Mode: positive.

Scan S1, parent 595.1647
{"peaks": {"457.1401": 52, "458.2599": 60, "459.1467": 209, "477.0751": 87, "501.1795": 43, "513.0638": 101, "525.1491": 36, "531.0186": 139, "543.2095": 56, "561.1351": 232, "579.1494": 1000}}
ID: Best ion formula, uncertain: C27H31O15+. This scan alone may not settle the call. Much of the strong signal is not assigned to this ion. Eluted at 37.2 min. Collision energy 35.

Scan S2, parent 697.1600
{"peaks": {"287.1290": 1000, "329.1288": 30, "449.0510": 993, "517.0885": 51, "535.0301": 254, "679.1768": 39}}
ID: Best ion formula, uncertain: C30H33O19+. This scan alone may not settle the call. Much of the strong signal is not assigned to this ion. Eluted at 37.4 min. Collision energy 35.

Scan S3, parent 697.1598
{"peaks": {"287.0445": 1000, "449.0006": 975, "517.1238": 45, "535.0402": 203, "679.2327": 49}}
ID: Best ion formula, uncertain: C30H33O19+. This scan alone may not settle the call. Eluted at 37.5 min. Collision energy 35.

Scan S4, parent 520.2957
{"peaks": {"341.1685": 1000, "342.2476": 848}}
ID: Ranked ion formulas (unconfirmed): C25H48NO6P2+, score 0.23. Eluted at 37.5 min. Collision energy 35.

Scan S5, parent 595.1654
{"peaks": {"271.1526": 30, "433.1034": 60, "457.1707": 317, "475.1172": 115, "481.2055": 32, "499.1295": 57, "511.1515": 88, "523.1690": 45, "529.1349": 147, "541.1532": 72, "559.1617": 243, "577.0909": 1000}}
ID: Best ion formula, uncertain: C27H31O15+. This scan alone may not settle the call. Much of the strong signal is not assigned to this ion. Eluted at 37.6 min. Collision energy 35.

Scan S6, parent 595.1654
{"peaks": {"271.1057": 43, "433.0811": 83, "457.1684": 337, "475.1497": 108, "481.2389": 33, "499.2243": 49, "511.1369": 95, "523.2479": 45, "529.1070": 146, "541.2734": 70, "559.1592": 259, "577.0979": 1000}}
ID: Best ion formula, uncertain: C27H31O15+. This scan alone may not settle the call. Much of the strong signal is not assigned to this ion. Eluted at 37.6 min. Collision energy 35.

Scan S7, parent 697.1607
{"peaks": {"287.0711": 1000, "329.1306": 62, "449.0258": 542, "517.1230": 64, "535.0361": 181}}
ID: [M+H]+ of C30H32O19; probably Kaempferol 3-(6''-malonylglucoside)-7-glucoside, O=C(O)CC(=O)OCC1OC(Oc2c(-c3ccc(O)cc3)oc3cc(OC4OC(CO)C(O)C(O)C4O)cc(O)c3c2=O)C(O)C(O)C1O or a near isomer. This scan alone may not settle the call. (p = 0.70). Eluted at 37.9 min. Collision energy 35.
Candidates for C30H32O19 [M+H]+, with the chance of each: 0.14 Kaempferol 3-(6''-malonylglucoside)-7-glucoside, O=C(O)CC(=O)OCC1OC(Oc2c(-c3ccc(O)cc3)oc3cc(OC4OC(CO)C(O)C(O)C4O)cc(O)c3c2=O)C(O)C(O)C1O; 0.86 not listed
Peak assignments: 287.0711 = C19H11O3+; 535.0361 = C22H15O16+ (loss of C8H18O3)

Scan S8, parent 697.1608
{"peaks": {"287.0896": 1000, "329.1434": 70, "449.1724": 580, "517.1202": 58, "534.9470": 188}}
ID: Best ion formula, uncertain: C30H33O19+. This scan alone may not settle the call. Eluted at 37.9 min. Collision energy 35.

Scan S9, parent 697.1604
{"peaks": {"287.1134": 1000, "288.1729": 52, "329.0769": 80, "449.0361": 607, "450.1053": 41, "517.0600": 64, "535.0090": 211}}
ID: [M+H]+ of C30H32O19; probably Kaempferol 3-(6''-malonylglucoside)-7-glucoside, O=C(O)CC(=O)OCC1OC(Oc2c(-c3ccc(O)cc3)oc3cc(OC4OC(CO)C(O)C(O)C4O)cc(O)c3c2=O)C(O)C(O)C1O or a near isomer. This scan alone may not settle the call. (p = 0.70). Eluted at 37.9 min. Collision energy 35.
Candidates for C30H32O19 [M+H]+, with the chance of each: 0.14 Kaempferol 3-(6''-malonylglucoside)-7-glucoside, O=C(O)CC(=O)OCC1OC(Oc2c(-c3ccc(O)cc3)oc3cc(OC4OC(CO)C(O)C(O)C4O)cc(O)c3c2=O)C(O)C(O)C1O; 0.86 not listed
Peak assignments: 287.1134 = C13H19O7+; 449.0361 = C19H13O13+; 517.0600 = C23H17O14+ (loss of C7H16O5)

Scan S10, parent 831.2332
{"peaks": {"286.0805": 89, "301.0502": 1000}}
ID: Best ion formula, uncertain: C39H43O20+. This scan alone may not settle the call. (p = 0.70). Eluted at 38.0 min. Collision energy 35.
Candidates, with the chance of each: 0.17 Alatanin 2, COc1cc(-c2[o+]c3cc(O)cc(O)c3cc2OC2OC(COC3OC(CO)C(O)C(O)C3O)C(OC(=O)C=Cc3cc(OC)c(O)c(OC)c3)C(O)C2O)ccc1O as [M]+; 0.03 COc1cc(-c2oc3cc(=O)cc(O)c-3cc2OC2OC(COC3OC(CO)C(O)C(O)C3O)C(OC(=O)C=Cc3cc(OC)c(O)c(OC)c3)C(O)C2O)ccc1O as [M+H]+; 0.80 not listed

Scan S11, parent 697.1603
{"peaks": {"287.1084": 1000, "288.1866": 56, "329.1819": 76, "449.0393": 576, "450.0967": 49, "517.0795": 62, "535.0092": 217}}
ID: Ranked ion formulas (unconfirmed): C24H34N4O18P+, score 0.12. Eluted at 38.0 min. Collision energy 35.

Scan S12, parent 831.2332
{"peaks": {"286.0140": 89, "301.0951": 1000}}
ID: Best ion formula, uncertain: C39H43O20+. This scan alone may not settle the call. Much of the strong signal is not assigned to this ion. Eluted at 38.0 min. Collision energy 35.

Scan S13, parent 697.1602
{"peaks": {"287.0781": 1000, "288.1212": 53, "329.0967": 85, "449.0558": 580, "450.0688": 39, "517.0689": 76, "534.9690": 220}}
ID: Ranked ion formulas (unconfirmed): C24H34N4O18P+, score 0.11. Eluted at 38.0 min. Collision energy 35.

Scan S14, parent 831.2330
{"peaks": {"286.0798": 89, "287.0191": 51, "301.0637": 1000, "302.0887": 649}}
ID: Best ion formula, uncertain: C39H43O20+. This scan alone may not settle the call. (p = 0.70). Eluted at 38.0 min. Collision energy 35.
Candidates, with the chance of each: 0.17 Alatanin 2, COc1cc(-c2[o+]c3cc(O)cc(O)c3cc2OC2OC(COC3OC(CO)C(O)C(O)C3O)C(OC(=O)C=Cc3cc(OC)c(O)c(OC)c3)C(O)C2O)ccc1O as [M]+; 0.03 COc1cc(-c2oc3cc(=O)cc(O)c-3cc2OC2OC(COC3OC(CO)C(O)C(O)C3O)C(OC(=O)C=Cc3cc(OC)c(O)c(OC)c3)C(O)C2O)ccc1O as [M+H]+; 0.80 not listed

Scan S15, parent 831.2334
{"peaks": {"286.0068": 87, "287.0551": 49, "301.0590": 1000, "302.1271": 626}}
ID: Best ion formula, uncertain: C39H43O20+. This scan alone may not settle the call. Much of the strong signal is not assigned to this ion. Eluted at 38.0 min. Collision energy 35.

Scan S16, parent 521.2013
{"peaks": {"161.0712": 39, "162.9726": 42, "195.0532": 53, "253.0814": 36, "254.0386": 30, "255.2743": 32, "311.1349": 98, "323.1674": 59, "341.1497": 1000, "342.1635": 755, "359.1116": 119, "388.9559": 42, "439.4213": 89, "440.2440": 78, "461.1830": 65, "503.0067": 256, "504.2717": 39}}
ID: Ranked ion formulas (unconfirmed): C20H34N4O10P+, score 0.10. Eluted at 38.1 min. Collision energy 35.

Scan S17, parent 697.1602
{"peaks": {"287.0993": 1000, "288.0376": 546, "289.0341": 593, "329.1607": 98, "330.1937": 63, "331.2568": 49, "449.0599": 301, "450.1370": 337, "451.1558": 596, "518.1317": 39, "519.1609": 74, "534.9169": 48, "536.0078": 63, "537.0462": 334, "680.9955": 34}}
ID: Ranked ion formulas (unconfirmed): C24H34N4O18P+, score 0.22. Eluted at 38.1 min. Collision energy 35.

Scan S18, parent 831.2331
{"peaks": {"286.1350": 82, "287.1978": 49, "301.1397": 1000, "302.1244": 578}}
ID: Best ion formula, uncertain: C39H43O20+. This scan alone may not settle the call. Much of the strong signal is not assigned to this ion. Eluted at 38.1 min. Collision energy 35.

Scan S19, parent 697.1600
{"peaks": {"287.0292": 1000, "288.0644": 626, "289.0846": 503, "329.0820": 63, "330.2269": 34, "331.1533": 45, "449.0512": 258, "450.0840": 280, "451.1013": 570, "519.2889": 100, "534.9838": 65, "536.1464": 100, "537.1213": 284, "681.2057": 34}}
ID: Ranked ion formulas (unconfirmed): C24H34N4O18P+, score 0.19. Eluted at 38.1 min. Collision energy 35.

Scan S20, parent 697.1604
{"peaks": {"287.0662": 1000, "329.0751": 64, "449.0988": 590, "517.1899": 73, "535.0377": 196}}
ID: Ion formula C30H33O19+; adduct and structure open. This scan alone may not settle the call. Much of the strong signal is not assigned to this ion. Eluted at 38.3 min. Collision energy 35.

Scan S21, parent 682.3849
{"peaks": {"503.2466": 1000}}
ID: Ranked ion formulas (unconfirmed): C41H52N3O6+, score 0.13. Eluted at 38.3 min. Collision energy 35.

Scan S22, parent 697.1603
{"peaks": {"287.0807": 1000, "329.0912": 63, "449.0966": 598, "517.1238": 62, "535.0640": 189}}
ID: Ion formula C30H33O19+; adduct and structure open. This scan alone may not settle the call. Much of the strong signal is not assigned to this ion. Eluted at 38.3 min. Collision energy 35.

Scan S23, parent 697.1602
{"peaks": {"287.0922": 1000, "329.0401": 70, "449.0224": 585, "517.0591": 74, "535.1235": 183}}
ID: Ion formula C30H33O19+; adduct and structure open. This scan alone may not settle the call. (p = 0.93). Eluted at 38.4 min. Collision energy 35.
Candidates for C30H33O19 [M]+, with the chance of each: 0.11 Cyanidin 3-O-(6''-malonyl-3''-glucosyl-glucoside), O=C(O)CC(=O)OCC1OC(Oc2cc3c(O)cc(O)cc3[o+]c2-c2ccc(O)c(O)c2)C(O)C(OC2OC(CO)C(O)C(O)C2O)C1O; 0.05 Cyanidin 3-(6''-malonylglucoside)-5-glucoside, O=C(O)CC(=O)OCC1OC(Oc2cc3c(OC4OC(CO)C(O)C(O)C4O)cc(O)cc3[o+]c2-c2ccc(O)c(O)c2)C(O)C(O)C1O; 0.04 O=C(O)CC(=O)OCC1OC(Oc2cc3c(O)cc(O)cc3[o+]c2-c2ccc(O)c(OC3OC(CO)C(O)C(O)C3O)c2)C(O)C(O)C1O; 0.80 not listed
Peak assignments: 287.0922 = C16H15O5+; 517.0591 = C23H17O14+ (loss of C7H16O5); 535.1235 = C28H23O11+ (loss of C2H10O8)

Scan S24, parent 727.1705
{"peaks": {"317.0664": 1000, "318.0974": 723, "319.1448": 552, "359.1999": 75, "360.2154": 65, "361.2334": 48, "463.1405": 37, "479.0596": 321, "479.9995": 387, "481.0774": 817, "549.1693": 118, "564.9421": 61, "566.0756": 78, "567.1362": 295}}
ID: Ranked ion formulas (unconfirmed): C25H36N4O19P+, score 0.28. Eluted at 38.4 min. Collision energy 35.

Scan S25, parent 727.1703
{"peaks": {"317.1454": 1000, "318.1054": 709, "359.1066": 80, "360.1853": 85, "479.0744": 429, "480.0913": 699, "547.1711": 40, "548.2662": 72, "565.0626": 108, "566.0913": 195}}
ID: Ranked ion formulas (unconfirmed): C25H36N4O19P+, score 0.48. Eluted at 38.4 min. Collision energy 35.

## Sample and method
Listed for the study as a whole: Petroselinum crispum, blank sample
Instrument: LTQ-FT (Thermo Fisher Scientific)
Sample: cultivar: Paramount; tissue: shoot; organism: Petroselinum crispum; treatment: greenhouse grown, 15N labeled
Title: LC-MS analysis of parsley
Accession: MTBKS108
